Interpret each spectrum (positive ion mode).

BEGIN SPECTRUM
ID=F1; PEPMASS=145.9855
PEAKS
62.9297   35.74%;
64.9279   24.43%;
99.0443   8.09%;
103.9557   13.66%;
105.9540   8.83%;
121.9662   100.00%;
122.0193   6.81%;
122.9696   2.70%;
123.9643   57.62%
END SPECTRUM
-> Likely inorganic or metal-containing ion. Confidence 0.80. RT = 387 s

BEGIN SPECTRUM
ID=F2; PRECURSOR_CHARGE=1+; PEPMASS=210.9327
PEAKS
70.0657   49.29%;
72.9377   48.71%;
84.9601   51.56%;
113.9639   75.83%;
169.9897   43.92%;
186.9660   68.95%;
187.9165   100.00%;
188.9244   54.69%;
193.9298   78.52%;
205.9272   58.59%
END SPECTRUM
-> Likely iron adduct ion: FeC7H2NO2Na+. A better scan would help confirm this. Confidence 0.90. RT = 388 s

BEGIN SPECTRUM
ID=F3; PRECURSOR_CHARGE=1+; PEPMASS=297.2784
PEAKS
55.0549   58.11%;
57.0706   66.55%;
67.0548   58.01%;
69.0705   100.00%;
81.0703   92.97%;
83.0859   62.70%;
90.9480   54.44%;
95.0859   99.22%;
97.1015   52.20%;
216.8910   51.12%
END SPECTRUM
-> A weak lead: FA 18:1 methyl ester, C19H36O2, [M+H]+. Confidence 0.60. RT = 391 s.
Peak assignments: 55.0549 C4H7+ | 57.0706 C4H9+ | 67.0548 C5H7+ | 69.0705 C5H9+ | 81.0703 C6H9+ | 83.0859 C6H11+ | 95.0859 C7H11+ | 97.1015 C7H13+

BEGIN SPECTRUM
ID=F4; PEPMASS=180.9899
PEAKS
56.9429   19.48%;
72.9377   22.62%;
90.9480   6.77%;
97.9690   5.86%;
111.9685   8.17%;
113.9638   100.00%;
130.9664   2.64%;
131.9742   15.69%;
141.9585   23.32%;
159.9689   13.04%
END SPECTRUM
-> Likely inorganic or metal-containing ion. Confidence 0.80. RT = 405 s

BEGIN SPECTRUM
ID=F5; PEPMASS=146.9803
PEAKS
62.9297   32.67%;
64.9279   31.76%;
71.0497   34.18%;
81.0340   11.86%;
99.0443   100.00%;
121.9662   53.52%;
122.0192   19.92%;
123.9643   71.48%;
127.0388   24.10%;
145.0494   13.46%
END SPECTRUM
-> Likely inorganic or metal-containing ion. A better scan would help confirm this. Confidence 0.76. RT = 406 s

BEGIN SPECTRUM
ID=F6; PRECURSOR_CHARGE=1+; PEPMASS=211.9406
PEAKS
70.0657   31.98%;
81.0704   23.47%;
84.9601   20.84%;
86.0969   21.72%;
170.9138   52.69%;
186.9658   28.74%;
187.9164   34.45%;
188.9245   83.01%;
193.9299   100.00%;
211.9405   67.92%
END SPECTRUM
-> Mass differences fit H2O to 193.9299. Formula: undetermined. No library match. RT = 412 s

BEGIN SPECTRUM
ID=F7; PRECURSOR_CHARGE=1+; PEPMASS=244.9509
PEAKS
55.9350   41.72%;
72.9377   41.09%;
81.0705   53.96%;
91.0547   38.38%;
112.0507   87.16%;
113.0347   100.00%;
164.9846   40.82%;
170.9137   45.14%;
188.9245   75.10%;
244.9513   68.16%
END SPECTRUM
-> Mass differences fit HPO3 to 164.9846. Formula: undetermined. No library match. RT = 418 s

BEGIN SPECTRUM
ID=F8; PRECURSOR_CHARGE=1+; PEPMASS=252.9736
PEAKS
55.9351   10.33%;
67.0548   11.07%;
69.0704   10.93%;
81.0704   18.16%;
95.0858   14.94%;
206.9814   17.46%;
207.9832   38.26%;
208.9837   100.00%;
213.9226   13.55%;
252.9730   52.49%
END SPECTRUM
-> Mass differences fit CO2 to 208.9837. Formula: undetermined. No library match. RT = 418 s

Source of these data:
Organism: Mus musculus
Acquired on: Q Exactive Plus
Preparation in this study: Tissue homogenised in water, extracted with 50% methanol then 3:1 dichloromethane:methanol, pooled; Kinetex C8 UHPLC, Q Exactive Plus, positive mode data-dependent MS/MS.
Material: oesophagus
Method: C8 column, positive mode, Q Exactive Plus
Health: acute Chagas disease
Treatment: infected, vehicle (water)
Strain: C3H/HeJ
Time: 17 days after infection
Project: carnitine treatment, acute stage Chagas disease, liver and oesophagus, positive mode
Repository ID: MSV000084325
